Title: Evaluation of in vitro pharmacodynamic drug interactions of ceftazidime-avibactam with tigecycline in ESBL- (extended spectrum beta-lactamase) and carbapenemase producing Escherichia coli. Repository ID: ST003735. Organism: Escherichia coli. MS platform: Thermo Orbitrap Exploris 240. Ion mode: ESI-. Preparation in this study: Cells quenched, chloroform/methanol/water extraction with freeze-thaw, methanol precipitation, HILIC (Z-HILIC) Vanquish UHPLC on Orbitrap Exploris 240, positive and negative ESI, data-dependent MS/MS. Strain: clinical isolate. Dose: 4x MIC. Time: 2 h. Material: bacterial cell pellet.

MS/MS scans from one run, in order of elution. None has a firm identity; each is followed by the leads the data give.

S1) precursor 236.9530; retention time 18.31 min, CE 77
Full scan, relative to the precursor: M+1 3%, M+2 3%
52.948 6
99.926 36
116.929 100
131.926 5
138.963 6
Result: Reads as inorganic or metal-containing ion. This scan alone may not settle the call.

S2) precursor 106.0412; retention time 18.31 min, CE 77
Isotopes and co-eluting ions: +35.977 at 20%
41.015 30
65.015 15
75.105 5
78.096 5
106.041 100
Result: C5H4N3-; most likely C5H5N3 as [M-H]-. No structure assigned.

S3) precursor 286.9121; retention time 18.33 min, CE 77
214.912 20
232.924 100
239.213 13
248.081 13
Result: Reads as inorganic or metal-containing ion.
